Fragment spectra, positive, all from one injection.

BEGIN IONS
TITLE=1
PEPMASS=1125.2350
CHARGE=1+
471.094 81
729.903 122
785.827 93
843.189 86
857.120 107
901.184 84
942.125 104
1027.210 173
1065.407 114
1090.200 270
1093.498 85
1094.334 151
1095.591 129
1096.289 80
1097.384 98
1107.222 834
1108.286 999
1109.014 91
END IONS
Unassigned. tR 80.2 min.

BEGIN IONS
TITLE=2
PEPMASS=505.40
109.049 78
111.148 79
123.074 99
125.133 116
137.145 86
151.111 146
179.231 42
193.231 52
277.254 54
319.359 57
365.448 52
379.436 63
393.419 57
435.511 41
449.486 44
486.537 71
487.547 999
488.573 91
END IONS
Fragments with one fitting formula: 125.133 C9H17+, 109.049 C3H9O4+. tR 70.6 min.

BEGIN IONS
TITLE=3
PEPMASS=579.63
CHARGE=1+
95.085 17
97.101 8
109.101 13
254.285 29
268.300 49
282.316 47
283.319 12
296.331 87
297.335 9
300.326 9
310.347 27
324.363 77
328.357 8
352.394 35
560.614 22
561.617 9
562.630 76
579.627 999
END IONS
Fragments with one fitting formula: 109.101 C8H13+, 97.101 C7H13+, 95.085 C7H11+. tR 72.5 min.

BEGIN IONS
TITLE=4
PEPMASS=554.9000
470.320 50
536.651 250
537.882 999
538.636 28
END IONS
Reads as inorganic or metal-containing ion. tR 82.7 min.

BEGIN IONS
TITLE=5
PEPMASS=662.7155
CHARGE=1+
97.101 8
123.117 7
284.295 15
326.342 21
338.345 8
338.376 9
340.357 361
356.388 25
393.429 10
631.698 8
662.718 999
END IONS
No confident match or formula. tR 71.8 min.

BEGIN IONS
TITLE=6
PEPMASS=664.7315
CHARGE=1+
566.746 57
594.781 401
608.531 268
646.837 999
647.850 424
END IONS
Reads as inorganic or metal-containing ion. tR 77.2 min.

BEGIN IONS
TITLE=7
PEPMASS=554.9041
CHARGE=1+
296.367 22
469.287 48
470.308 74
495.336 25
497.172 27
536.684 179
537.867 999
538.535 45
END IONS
Reads as inorganic or metal-containing ion. tR 87.0 min.

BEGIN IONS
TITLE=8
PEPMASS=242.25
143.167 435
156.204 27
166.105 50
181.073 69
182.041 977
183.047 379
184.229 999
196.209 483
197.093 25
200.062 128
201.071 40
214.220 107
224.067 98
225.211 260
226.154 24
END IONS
Unassigned. tR 80.9 min.

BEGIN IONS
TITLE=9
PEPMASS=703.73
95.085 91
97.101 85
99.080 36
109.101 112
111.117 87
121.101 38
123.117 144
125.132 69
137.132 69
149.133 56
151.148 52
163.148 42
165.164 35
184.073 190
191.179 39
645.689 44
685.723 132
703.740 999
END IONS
Fragments with one fitting formula: 165.164 C12H21+, 163.148 C12H19+, 151.148 C11H19+, 149.133 C11H17+, 137.132 C10H17+, 125.132 C9H17+, 123.117 C9H15+, 121.101 C9H13+, 111.117 C8H15+, 109.101 C8H13+, 97.101 C7H13+, 95.085 C7H11+. tR 70.7 min.

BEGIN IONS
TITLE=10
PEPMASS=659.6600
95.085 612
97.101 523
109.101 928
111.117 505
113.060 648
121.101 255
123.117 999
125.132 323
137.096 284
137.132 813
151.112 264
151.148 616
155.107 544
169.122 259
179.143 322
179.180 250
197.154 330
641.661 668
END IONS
Fragments with one fitting formula: 169.122 C10H17O2+, 155.107 C9H15O2+, 151.148 C11H19+, 151.112 C10H15O+, 137.132 C10H17+, 137.096 C9H13O+, 125.132 C9H17+, 123.117 C9H15+, 121.101 C9H13+, 113.060 C6H9O2+, 111.117 C8H15+, 109.101 C8H13+, 97.101 C7H13+, 95.085 C7H11+. tR 68.4 min.

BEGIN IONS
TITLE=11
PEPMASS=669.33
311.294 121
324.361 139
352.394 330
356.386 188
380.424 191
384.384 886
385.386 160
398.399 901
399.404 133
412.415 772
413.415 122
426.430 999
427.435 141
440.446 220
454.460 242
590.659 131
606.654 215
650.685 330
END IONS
No annotation. tR 67.8 min.

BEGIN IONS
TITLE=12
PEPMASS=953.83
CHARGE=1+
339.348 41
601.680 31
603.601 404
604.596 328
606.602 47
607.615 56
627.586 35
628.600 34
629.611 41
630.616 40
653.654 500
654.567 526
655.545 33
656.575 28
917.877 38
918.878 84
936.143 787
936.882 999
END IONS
Best ion formula, uncertain: C61H110NO6+. What was isolated is the M+1 isotope of that ion. tR 71.8 min.

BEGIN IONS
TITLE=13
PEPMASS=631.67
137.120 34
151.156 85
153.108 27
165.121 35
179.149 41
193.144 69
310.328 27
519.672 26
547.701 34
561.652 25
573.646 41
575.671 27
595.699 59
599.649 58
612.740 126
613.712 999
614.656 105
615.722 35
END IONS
Reads as inorganic or metal-containing ion. tR 68.7 min.

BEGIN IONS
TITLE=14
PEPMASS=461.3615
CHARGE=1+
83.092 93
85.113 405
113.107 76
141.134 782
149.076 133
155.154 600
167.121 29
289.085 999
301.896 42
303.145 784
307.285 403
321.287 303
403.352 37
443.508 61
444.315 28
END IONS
Fragments with one fitting formula: 155.154 C9H19N2+, 113.107 C6H13N2+. tR 78.7 min.

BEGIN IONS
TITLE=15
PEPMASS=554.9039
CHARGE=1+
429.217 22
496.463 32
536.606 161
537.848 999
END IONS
Reads as inorganic or metal-containing ion. tR 79.5 min.

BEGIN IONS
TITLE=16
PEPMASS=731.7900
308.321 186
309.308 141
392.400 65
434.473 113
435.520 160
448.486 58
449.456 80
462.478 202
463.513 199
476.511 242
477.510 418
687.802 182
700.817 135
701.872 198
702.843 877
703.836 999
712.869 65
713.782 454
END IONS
Not annotated. tR 73.7 min.

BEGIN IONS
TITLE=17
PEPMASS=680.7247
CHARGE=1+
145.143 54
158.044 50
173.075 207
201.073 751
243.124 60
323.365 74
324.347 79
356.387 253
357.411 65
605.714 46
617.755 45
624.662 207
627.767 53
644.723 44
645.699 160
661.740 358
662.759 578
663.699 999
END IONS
No annotation. tR 70.3 min.

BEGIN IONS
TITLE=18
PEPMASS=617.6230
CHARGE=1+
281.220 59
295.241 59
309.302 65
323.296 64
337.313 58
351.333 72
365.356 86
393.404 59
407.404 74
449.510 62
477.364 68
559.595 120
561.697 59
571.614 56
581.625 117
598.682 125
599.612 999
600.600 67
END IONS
No confident match or formula. tR 67.7 min.

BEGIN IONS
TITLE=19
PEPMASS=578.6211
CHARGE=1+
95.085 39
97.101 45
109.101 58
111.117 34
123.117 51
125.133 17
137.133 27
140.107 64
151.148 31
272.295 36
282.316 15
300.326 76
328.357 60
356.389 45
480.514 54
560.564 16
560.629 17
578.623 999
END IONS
Fragments with one fitting formula: 151.148 C11H19+, 140.107 C8H14NO+, 137.133 C10H17+, 125.133 C9H17+, 123.117 C9H15+, 111.117 C8H15+, 109.101 C8H13+, 97.101 C7H13+, 95.085 C7H11+. tR 67.8 min.

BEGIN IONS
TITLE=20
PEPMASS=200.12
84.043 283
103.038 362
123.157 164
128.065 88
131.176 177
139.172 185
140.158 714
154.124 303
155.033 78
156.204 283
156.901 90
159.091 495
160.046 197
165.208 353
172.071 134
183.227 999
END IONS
Not annotated. tR 87.9 min.

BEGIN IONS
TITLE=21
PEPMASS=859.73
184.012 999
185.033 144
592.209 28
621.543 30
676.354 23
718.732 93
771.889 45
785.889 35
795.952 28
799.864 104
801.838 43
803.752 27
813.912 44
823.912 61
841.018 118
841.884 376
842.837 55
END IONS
Best ion formula, uncertain: C50H101NO7P+. What was isolated is the M+1 isotope of that ion. tR 68.6 min.

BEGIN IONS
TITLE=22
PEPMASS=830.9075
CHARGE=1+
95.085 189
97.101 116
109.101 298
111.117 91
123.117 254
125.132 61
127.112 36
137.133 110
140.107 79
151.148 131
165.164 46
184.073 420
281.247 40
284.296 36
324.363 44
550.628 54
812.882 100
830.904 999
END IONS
Fragments with one fitting formula: 165.164 C12H21+, 151.148 C11H19+, 140.107 C8H14NO+, 137.133 C10H17+, 127.112 C8H15O+, 125.132 C9H17+, 123.117 C9H15+, 111.117 C8H15+, 109.101 C8H13+, 97.101 C7H13+, 95.085 C7H11+. tR 74.2 min.

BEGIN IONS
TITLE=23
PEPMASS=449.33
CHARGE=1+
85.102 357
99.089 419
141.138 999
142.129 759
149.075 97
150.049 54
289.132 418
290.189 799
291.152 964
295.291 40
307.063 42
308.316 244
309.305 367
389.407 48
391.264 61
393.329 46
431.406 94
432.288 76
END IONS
Fragments with one fitting formula: 141.138 C8H17N2+, 85.102 C6H13+. tR 83.8 min.

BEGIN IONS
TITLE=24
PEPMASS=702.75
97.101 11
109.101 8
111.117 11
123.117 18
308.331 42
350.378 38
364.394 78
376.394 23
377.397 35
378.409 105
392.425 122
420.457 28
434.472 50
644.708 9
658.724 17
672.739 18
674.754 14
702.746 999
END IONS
Fragments with one fitting formula: 123.117 C9H15+, 111.117 C8H15+, 109.101 C8H13+, 97.101 C7H13+. tR 73.6 min.

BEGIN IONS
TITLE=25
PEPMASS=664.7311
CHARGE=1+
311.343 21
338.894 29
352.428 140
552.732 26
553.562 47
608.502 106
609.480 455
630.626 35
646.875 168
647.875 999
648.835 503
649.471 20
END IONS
Reads as inorganic or metal-containing ion. tR 81.6 min.

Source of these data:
Sample origin: Homo sapiens
Instrument: LTQ Orbitrap Velos
Method: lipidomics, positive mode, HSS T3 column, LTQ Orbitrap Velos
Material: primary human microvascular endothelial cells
Treatment: icMERS-CoV infection
Time: 48 h
Extract: MPLEx chloroform phase (lipids)
Data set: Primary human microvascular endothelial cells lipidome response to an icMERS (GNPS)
